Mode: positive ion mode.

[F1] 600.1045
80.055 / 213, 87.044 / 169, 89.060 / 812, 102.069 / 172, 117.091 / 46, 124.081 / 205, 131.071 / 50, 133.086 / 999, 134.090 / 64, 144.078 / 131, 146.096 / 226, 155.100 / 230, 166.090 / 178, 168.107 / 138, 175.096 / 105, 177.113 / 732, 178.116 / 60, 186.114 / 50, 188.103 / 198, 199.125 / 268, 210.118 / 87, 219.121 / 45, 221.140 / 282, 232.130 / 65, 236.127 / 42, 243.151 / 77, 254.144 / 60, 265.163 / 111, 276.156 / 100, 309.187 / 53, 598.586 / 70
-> Low-mass fragments fit 89.060 C4H9O2+, 87.044 C4H7O2+. Possible markers: 89.060 (polyethylene glycol unit). Ranked ion formulas (unconfirmed): C28H21F3N3O7S+ 0.32. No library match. tR 4.1 min.

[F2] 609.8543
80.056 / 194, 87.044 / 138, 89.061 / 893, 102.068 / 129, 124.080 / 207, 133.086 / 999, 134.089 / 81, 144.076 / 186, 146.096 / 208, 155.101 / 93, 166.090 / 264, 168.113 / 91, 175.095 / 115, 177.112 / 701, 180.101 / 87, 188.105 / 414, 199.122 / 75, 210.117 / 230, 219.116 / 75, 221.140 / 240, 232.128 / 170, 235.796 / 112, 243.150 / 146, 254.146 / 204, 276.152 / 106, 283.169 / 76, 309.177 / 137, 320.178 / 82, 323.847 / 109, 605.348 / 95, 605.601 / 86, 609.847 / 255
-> Low-mass fragments fit 144.076 C5H10N3O2+, 87.044 C4H7O2+. No confident formula. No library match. tR 4.1 min.

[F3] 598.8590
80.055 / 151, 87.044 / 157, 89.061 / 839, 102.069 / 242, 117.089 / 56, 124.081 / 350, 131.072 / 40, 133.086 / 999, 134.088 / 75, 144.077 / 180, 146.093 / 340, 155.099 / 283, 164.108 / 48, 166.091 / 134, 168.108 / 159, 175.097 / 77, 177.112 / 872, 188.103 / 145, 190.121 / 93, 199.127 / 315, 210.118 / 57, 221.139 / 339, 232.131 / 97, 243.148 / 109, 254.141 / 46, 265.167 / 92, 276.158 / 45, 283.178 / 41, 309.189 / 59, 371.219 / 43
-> Low-mass fragments fit 89.061 C4H9O2+, 87.044 C4H7O2+. Possible markers: 89.061 (polyethylene glycol unit). No confident formula. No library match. tR 4.1 min.

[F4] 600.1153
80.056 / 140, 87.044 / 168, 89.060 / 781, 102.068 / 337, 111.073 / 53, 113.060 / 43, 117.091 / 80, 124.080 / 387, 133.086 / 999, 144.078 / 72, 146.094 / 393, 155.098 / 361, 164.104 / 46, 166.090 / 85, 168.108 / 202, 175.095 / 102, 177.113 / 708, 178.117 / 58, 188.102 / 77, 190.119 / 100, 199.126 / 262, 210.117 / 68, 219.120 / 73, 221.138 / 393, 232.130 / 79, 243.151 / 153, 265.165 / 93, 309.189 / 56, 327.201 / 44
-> Low-mass fragments fit 89.060 C4H9O2+, 87.044 C4H7O2+. Possible markers: 89.060 (polyethylene glycol unit). No confident formula. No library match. tR 4.1 min.

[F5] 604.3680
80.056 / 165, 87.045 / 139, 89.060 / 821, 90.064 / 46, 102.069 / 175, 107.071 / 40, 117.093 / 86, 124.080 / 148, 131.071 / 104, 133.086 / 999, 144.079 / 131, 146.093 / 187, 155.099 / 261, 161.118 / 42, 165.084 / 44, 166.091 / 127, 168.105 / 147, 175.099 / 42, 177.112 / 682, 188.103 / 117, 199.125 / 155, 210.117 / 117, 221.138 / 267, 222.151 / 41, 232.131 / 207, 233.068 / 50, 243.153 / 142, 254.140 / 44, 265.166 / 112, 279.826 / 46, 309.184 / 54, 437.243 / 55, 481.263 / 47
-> Tentative composition C30H54NO11+. This scan alone may not settle the call. Confidence 0.77. tR 4.1 min.

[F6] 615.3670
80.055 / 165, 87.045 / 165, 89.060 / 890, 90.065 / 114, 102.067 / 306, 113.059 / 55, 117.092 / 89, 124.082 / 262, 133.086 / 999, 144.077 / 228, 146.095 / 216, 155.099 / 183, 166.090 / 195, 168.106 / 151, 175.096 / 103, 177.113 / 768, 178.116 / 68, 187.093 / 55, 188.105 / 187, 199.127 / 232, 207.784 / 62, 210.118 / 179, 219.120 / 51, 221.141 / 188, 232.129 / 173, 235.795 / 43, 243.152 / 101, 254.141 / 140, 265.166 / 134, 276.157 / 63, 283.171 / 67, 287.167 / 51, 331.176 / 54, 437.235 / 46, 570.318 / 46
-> Low-mass fragments fit 117.092 C6H13O2+, 89.060 C4H9O2+, 87.045 C4H7O2+. Possible markers: 89.060 (polyethylene glycol unit). No confident formula. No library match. tR 4.1 min.

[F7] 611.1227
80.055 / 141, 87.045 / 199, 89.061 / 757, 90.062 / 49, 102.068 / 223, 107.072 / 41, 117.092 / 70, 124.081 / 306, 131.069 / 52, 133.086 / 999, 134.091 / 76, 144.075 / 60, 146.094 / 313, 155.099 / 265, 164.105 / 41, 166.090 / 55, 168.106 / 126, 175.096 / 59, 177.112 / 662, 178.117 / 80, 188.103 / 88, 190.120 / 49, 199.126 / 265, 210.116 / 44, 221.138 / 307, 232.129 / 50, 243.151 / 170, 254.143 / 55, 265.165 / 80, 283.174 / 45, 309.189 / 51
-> Low-mass fragments fit 117.092 C6H13O2+, 89.061 C4H9O2+, 87.045 C4H7O2+. Possible markers: 89.061 (polyethylene glycol unit). No confident formula. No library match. tR 4.1 min.

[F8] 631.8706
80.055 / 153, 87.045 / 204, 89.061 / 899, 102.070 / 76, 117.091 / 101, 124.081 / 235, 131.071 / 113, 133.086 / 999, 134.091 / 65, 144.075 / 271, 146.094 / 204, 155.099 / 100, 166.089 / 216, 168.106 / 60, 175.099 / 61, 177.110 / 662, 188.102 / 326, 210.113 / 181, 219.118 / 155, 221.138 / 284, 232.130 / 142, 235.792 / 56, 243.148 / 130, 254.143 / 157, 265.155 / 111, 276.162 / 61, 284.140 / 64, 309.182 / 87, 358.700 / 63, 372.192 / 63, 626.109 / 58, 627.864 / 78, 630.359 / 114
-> Low-mass fragments fit 131.071 C6H11O3+, 89.061 C4H9O2+, 87.045 C4H7O2+. Possible markers: 89.061 (polyethylene glycol unit). No confident formula. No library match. tR 4.1 min.

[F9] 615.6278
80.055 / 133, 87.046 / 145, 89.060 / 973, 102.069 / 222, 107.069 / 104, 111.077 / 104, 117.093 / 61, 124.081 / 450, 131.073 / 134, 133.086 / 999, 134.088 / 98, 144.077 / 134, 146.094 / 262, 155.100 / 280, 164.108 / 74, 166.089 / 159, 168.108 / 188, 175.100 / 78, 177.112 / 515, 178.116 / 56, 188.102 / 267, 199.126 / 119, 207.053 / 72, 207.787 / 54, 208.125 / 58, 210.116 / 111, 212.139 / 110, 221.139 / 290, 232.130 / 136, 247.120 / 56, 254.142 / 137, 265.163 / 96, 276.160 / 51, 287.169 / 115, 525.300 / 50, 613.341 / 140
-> Low-mass fragments fit 107.069 C4H11O3+, 89.060 C4H9O2+. Possible markers: 89.060 (polyethylene glycol unit). No confident formula. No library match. tR 4.1 min.

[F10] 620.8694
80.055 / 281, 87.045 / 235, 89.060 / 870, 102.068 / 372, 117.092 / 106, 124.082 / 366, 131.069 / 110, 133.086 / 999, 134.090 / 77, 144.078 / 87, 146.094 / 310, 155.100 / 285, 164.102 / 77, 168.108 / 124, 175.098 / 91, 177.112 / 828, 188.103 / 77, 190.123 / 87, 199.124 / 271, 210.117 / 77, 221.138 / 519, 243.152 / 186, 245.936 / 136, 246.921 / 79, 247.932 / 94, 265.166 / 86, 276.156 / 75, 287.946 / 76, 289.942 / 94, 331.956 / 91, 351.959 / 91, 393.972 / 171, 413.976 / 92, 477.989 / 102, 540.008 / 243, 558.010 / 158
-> Low-mass fragments fit 117.092 C6H13O2+, 89.060 C4H9O2+, 87.045 C4H7O2+. Possible markers: 89.060 (polyethylene glycol unit). No confident formula. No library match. tR 4.1 min.

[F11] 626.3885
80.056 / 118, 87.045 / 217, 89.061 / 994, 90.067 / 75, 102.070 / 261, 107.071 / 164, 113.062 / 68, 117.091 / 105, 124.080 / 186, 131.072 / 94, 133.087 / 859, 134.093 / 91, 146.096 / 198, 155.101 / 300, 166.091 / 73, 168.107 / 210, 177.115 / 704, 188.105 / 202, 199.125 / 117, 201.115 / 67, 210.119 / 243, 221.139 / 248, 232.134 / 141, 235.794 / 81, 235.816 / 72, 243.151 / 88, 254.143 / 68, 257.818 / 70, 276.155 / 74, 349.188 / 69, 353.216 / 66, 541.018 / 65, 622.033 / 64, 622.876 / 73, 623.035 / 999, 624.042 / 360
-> Low-mass fragments fit 107.071 C4H11O3+, 89.061 C4H9O2+, 87.045 C4H7O2+. Possible markers: 89.061 (polyethylene glycol unit). No confident formula. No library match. tR 4.1 min.

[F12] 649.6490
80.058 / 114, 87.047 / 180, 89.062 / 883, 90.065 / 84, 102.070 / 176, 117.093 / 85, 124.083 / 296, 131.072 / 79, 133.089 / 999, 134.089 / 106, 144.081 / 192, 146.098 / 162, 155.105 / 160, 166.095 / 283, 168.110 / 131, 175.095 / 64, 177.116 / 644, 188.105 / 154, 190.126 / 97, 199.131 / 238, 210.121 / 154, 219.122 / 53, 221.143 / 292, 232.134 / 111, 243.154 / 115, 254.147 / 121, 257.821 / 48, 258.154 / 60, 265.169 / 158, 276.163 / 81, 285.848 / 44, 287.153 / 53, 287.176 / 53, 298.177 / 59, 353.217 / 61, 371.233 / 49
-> Low-mass fragments fit 146.098 C10H12N+, 144.081 C10H10N+. No confident formula. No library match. tR 4.1 min.

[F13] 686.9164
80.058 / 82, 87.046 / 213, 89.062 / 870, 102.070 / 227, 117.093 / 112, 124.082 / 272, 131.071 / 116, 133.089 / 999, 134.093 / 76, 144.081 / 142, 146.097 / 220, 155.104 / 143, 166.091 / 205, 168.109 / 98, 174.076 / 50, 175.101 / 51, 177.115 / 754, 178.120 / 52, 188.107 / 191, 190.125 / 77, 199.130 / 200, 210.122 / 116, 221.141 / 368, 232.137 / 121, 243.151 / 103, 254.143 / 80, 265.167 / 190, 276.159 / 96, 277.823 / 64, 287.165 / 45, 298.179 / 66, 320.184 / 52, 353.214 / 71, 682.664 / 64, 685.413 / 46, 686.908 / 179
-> Low-mass fragments fit 146.097 C10H12N+, 144.081 C10H10N+. No confident formula. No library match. tR 4.1 min.

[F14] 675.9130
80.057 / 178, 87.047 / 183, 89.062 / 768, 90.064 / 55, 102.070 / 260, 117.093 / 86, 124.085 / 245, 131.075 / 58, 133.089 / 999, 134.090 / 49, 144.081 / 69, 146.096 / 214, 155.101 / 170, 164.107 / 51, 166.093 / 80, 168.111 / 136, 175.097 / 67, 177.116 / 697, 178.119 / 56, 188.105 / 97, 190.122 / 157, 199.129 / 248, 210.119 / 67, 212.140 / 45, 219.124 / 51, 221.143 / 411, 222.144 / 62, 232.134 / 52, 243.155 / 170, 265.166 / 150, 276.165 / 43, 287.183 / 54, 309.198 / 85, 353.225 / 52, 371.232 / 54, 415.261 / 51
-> Low-mass fragments fit 146.096 C10H12N+, 144.081 C10H10N+. No confident formula. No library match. tR 4.1 min.

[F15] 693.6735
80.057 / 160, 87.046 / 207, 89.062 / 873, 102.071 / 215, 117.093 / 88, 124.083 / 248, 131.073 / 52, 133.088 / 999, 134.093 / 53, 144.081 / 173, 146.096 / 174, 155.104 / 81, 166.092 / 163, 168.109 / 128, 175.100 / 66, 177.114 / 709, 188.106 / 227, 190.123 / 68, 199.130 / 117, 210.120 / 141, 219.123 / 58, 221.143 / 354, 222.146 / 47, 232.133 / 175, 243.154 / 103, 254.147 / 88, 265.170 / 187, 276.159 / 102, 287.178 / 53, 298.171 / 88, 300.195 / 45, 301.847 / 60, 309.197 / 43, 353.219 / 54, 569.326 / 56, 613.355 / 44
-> Low-mass fragments fit 146.096 C10H12N+, 144.081 C10H10N+. No confident formula. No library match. tR 4.2 min.

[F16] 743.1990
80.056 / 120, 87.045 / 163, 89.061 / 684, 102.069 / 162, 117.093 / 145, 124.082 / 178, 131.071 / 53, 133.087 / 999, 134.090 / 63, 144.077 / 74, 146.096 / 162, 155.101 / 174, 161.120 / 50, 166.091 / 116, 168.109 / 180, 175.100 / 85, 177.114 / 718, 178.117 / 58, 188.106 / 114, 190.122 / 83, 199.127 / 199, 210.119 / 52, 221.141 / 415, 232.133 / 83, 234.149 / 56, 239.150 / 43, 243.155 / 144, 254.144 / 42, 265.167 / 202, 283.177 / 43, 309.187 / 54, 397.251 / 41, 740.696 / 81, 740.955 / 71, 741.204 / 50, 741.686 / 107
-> Low-mass fragments fit 146.096 C10H12N+, 87.045 C4H7O2+. No confident formula. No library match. tR 4.2 min.

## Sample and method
Source: Homo sapiens
Instrument: impact
Preparation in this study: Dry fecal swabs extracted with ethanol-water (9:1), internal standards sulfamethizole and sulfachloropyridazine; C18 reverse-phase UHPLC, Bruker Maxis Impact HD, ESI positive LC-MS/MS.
Run details: method: C18 reverse phase, ESI positive, Maxis Impact HD; time: day 24; extract: ethanol-water (9:1); material: feces; clinical group: healthy
Study: Malawi Legume Study
Keywords: Stool, metabolomics
Accession: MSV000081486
